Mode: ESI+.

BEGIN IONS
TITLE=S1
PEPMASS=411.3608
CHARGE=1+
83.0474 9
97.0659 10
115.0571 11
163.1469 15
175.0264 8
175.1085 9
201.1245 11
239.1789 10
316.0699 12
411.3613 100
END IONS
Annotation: Ion formula probably C29H47O+. This scan alone may not settle the call. Elutes at 20.3 min.

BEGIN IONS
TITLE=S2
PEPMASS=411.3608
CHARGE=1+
55.0542 75 C4H7+
57.0700 33 C4H9+
67.0544 43 C5H7+
69.0330 42 C4H5O+
71.0848 29 C5H11+
93.0679 100
95.0858 29 C7H11+
129.0688 54 C10H9+
131.0828 33
328.2024 47
END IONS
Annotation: C29H47O+; most likely C29H46O as [M+H]+. No structure assigned. Likely class: Steroids and steroid derivatives. Elutes at 20.3 min.
Chance of each structure for C29H46O [M+H]+: 4,4-Dimethylcholesta-8,14,24-trienol, CC(C)=CCCC(C)C1CC=C2C3=C(CCC21C)C1(C)CCC(O)C(C)(C)C1CC3, p=32% | something else, p=68%

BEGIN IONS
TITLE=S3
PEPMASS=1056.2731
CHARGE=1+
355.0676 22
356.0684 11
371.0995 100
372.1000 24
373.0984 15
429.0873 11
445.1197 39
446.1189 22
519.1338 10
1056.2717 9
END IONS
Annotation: Reads as siloxane background ion. This scan alone may not settle the call. Elutes at 20.3 min.

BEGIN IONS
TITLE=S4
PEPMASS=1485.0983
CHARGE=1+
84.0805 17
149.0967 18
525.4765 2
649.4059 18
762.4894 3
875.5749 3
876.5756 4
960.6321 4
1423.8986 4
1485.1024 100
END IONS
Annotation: Fragments with one fitting formula: 149.0967 C10H13O+, 84.0805 C5H10N+. Commonly read as 84.0805 (lysine or pipecolate immonium), though other structures fit. Elutes at 20.3 min.

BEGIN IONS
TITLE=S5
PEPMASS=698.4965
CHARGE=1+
112.0467 7
119.0850 100 C9H11+
120.0890 5
129.0535 6 C6H9O3+
161.1180 4 C8H17O3+
267.2636 4
561.3782 6 C33H53O7+ loss of C9H15N
681.4696 33 C42H65O7+ loss of NH3
682.4794 11 C42H66O7+•
END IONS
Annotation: Ion formula probably C42H68NO7+. Elutes at 20.3 min.
Chance of each structure for C42H64O7 [M+NH4]+: CCCCCCCCCCCCCCCCCC(=O)OCC(O)C1OC(c2ccc(C)c(C)c2)OC2COC(c3ccc(C)c(C)c3)OC21, p=33% | something else, p=67%

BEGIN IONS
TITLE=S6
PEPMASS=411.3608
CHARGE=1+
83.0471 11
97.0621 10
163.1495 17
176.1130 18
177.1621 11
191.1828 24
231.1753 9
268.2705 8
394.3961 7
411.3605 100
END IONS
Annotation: Ion formula C29H47O+; adduct and structure open. This scan alone may not settle the call. Elutes at 20.3 min.

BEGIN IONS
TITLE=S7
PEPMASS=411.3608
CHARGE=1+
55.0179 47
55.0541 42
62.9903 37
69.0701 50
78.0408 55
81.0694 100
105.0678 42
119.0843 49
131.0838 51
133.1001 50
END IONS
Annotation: Ion formula C29H47O+; adduct and structure open. Much of the strong signal is not assigned to this ion. Elutes at 20.3 min.

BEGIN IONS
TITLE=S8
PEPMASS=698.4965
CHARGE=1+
57.0726 4
119.0847 100 C9H11+
120.0896 6
413.3262 5 C24H45O5+
547.3997 4 C33H55O6+ loss of C9H13NO
681.4716 33 C42H65O7+ loss of NH3
682.4714 21
683.4728 11 C41H65NO7+•
END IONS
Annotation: C42H68NO7+; most likely C42H64O7 as [M+NH4]+. No structure assigned. Elutes at 20.3 min.
Chance of each structure for C42H64O7 [M+NH4]+: CCCCCCCCCCCCCCCCCC(=O)OCC(O)C1OC(c2ccc(C)c(C)c2)OC2COC(c3ccc(C)c(C)c3)OC21, p=33% | something else, p=67%

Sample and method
Organisms in the study include: Tolypocladium inflatum, Tolypocladium geodes, Tolypocladium cylindrosporum, Tolypocladium tundrense
Acquired on: 6545 Q-TOF LC/MS
Preparation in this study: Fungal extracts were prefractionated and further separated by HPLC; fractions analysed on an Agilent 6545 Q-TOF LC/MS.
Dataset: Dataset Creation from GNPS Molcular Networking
